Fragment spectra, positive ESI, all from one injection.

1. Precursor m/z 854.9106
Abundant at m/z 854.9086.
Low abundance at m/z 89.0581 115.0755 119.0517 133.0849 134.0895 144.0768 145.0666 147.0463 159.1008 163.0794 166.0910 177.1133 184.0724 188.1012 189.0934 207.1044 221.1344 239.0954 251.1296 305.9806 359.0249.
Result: Fragments with one fitting formula: 159.1008 C8H15O3+, 115.0755 C6H11O2+. No formula scored well. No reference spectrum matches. Observed at 560 s.

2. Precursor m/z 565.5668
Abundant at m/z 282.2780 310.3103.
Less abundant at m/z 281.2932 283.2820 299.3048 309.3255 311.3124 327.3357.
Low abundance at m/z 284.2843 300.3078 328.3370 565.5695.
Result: [M+H]+ of C36H72N2O2; probably N-[2-(hexadecanoylamino)ethyl]octadecanamide, CCCCCCCCCCCCCCCCCC(=O)NCCNC(=O)CCCCCCCCCCCCCCC or a near isomer. Likely class: Fatty Acyls. This scan alone may not settle the call. (p = 0.70). Observed at 561 s.
Peak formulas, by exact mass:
- m/z 565.5695 C36H73N2O2+ precursor
- m/z 327.3357 C20H43N2O+
- m/z 309.3255 C20H41N2+
- m/z 299.3048 C18H39N2O+
- m/z 282.2780 C18H36NO+
- m/z 281.2932 C18H37N2+
Structure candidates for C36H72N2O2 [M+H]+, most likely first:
- 70% N-[2-(hexadecanoylamino)ethyl]octadecanamide, CCCCCCCCCCCCCCCCCC(=O)NCCNC(=O)CCCCCCCCCCCCCCC
- 30% something else

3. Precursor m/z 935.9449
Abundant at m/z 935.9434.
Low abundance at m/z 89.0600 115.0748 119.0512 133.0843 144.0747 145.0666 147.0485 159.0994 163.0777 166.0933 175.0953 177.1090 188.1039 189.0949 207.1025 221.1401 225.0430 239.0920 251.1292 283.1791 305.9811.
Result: Fragments with one fitting formula: 115.0748 C6H11O2+, 89.0600 C4H9O2+. Commonly read as 89.0600 (polyethylene glycol unit), though other structures fit. No formula scored well. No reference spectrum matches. Observed at 587 s.

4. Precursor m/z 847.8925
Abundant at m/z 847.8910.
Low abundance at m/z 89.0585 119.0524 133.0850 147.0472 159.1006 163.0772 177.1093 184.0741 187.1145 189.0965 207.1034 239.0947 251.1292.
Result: Fragments with one fitting formula: 159.1006 C8H15O3+, 89.0585 C4H9O2+. Commonly read as 89.0585 (polyethylene glycol unit), though other structures fit. No formula scored well. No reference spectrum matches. Observed at 589 s.

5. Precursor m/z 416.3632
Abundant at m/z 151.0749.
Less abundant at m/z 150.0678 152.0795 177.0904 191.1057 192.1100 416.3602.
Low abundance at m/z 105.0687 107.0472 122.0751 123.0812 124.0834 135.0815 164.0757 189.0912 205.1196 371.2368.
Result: Fragments with one fitting formula: 151.0749 C9H11O2+. Candidate ion formulas, none certain: C24H51NO2P+ (43% of fragment height). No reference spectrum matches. Observed at 600 s.

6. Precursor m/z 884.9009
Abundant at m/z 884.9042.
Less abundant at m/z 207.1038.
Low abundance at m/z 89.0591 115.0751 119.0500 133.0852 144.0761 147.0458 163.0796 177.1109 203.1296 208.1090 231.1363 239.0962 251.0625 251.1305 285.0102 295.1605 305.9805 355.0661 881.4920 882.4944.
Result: Fragments with one fitting formula: 133.0852 C6H13O3+, 115.0751 C6H11O2+, 89.0591 C4H9O2+. Commonly read as 133.0852 (polyethylene glycol unit), 89.0591 (polyethylene glycol unit), though other structures fit. No formula scored well. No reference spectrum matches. Observed at 619 s.

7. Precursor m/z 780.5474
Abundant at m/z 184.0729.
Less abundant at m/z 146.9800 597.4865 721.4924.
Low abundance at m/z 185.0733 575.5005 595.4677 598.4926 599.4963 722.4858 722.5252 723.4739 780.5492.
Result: Tentative composition C42H80NNaO8P+. Likely class: Glycerophospholipids. (p = 0.62). Observed at 623 s.
Peak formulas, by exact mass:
- m/z 780.5492 C42H80NNaO8P+ precursor
- m/z 597.4865 C39H65O4+
- m/z 575.5005 C37H67O4+
- m/z 146.9800 C2H5NaO4P+

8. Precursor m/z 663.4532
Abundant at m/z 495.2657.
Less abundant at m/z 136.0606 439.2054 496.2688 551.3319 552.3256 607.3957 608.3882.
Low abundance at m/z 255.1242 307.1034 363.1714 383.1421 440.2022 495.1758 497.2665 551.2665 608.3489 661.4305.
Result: Tentative composition C42H64O4P+. Another ion of the same compound would help confirm this. Observed at 639 s.

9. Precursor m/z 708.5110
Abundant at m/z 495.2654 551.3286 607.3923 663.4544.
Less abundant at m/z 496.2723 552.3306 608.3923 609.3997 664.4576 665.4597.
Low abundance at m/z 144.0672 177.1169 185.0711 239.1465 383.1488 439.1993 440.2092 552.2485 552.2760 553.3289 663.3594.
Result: Candidate ion formulas, none certain: C51H66NO+ (58% of fragment height). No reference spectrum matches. Observed at 641 s.

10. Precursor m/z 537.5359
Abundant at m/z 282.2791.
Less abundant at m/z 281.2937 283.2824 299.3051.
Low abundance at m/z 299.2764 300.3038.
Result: Ion formula C34H69N2O2+; adduct and structure open. This scan alone may not settle the call. Observed at 674 s.

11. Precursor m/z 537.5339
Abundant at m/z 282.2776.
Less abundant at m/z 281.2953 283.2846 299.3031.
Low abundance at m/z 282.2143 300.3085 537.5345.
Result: [M+H]+ of C34H68N2O2; a weak lead is N-[2-(hexadecanoylamino)ethyl]hexadecanamide, CCCCCCCCCCCCCCCC(=O)NCCNC(=O)CCCCCCCCCCCCCCC or something close to it. Likely class: Fatty Acyls. (p = 0.68). Observed at 675 s.
Peak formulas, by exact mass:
- m/z 537.5345 C34H69N2O2+ precursor
- m/z 299.3031 C18H39N2O+
- m/z 282.2776 C18H36NO+
Structure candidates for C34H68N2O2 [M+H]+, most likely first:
- 68% N-[2-(hexadecanoylamino)ethyl]hexadecanamide, CCCCCCCCCCCCCCCC(=O)NCCNC(=O)CCCCCCCCCCCCCCC
- 32% something else

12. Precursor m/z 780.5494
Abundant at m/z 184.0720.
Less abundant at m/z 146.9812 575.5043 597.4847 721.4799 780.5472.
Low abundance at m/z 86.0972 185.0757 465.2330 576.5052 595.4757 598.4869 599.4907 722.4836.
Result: Tentative composition C42H80NNaO8P+. Likely class: Glycerophospholipids. (p = 0.62). Observed at 726 s.
Peak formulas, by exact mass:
- m/z 780.5472 C42H80NNaO8P+ precursor
- m/z 575.5043 C40H65NO+•
- m/z 146.9812 C2H5NaO4P+

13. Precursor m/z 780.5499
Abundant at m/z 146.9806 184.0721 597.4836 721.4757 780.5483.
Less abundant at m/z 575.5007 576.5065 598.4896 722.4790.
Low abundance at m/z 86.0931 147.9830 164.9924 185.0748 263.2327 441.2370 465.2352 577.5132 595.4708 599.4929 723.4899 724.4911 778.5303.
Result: Likely formula C42H80NO8P ([M+Na]+, ion C42H80NNaO8P+). Likely class: Glycerophospholipids. (p = 0.74). Observed at 727 s.
Peak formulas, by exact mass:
- m/z 780.5483 C42H80NNaO8P+ precursor
- m/z 723.4899 C39H73NaO8P+ (C3H7N lost)
- m/z 721.4757 C39H71NaO8P+ (C3H9N lost)
- m/z 595.4708 C39H63O4+
- m/z 575.5007 C37H67O4+
- m/z 465.2352 C23H39NaO6P+
- m/z 146.9806 C2H5NaO4P+

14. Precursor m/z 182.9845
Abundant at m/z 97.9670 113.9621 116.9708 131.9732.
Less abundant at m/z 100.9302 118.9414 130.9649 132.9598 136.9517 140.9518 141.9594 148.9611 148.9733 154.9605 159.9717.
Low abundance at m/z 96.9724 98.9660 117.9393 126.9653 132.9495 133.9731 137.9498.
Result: Reads as inorganic or metal-containing ion. (p = 0.80). Observed at 739 s.

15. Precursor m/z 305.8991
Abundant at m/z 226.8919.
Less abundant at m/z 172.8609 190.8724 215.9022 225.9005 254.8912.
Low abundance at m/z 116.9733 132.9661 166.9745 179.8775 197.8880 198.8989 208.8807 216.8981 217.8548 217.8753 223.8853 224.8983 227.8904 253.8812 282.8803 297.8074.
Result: Reads as inorganic or metal-containing ion. (p = 0.80). Observed at 743 s.

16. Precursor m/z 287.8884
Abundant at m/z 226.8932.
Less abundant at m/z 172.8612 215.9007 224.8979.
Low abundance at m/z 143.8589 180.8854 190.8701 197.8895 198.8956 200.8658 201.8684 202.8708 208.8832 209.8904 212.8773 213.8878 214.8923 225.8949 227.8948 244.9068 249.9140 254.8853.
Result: Reads as inorganic or metal-containing ion. (p = 0.80). Observed at 744 s.

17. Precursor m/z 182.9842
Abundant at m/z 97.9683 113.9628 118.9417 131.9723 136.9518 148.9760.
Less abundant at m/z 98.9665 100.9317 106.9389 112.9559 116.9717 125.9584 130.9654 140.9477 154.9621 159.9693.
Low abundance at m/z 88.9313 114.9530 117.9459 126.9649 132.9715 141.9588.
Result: Reads as inorganic or metal-containing ion. (p = 0.80). Observed at 747 s.

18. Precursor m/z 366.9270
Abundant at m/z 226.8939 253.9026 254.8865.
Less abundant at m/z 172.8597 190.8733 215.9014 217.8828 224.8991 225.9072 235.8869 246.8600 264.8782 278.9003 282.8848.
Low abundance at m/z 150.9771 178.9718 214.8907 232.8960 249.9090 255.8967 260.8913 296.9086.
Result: Reads as inorganic or metal-containing ion. (p = 0.80). Observed at 748 s.

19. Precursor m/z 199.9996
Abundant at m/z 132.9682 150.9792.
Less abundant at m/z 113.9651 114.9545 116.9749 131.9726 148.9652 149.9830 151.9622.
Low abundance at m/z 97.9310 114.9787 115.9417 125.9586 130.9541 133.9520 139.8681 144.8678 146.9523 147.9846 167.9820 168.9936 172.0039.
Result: Reads as inorganic or metal-containing ion. (p = 0.80). Observed at 748 s.

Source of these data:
Source: Homo sapiens
MS platform: maXis
Run details: material: plasma
Dataset: S aureus infection biomarkers
